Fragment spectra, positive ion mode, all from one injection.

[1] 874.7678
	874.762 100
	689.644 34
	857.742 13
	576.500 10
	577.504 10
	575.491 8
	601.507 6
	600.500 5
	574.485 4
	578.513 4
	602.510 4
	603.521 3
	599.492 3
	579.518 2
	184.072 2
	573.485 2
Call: Ion formula probably C58H100NO4+. This ion alone may not settle the call. Estimated probability 0.57. Retention 10.0 min.
Peaks:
- 573.485 C37H65O4+
- 574.485 C36H64NO4+
- 575.491 C36H65NO4+•
- 576.500 C36H66NO4+
- 577.504 C36H67NO4+•
- 578.513 C36H68NO4+
- 600.500 C38H66NO4+
- 601.507 C38H67NO4+•
- 602.510 C38H68NO4+
- 689.644 C45H85O4+
- 857.742 C58H97O4+ (loss of NH3)
- 874.762 C58H100NO4+ precursor

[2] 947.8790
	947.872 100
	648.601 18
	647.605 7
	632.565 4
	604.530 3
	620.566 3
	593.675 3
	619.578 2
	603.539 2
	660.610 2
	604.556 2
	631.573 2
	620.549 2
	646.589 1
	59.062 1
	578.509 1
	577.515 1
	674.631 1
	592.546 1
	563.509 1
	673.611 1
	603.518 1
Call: Ion formula probably C59H115N2O6+. This ion alone may not settle the call. Estimated probability 0.85. Retention 11.1 min.
Peaks:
- 593.675 C40H85N2+
- 603.539 C39H71O4+
- 604.530 C38H70NO4+
- 619.578 C39H75N2O3+
- 632.565 C40H74NO4+
- 647.605 C41H79N2O3+
- 660.610 C39H82NO6+
- 674.631 C40H84NO6+
- 947.872 C59H115N2O6+ precursor

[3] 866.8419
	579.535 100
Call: Ion formula probably C55H110NO5+. Retention 11.2 min.

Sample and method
Source: Mus musculus
Strain: C57BL/6
Time: 24 weeks of age
Treatment: high-fat diet
Material: dorsal root ganglia
Study: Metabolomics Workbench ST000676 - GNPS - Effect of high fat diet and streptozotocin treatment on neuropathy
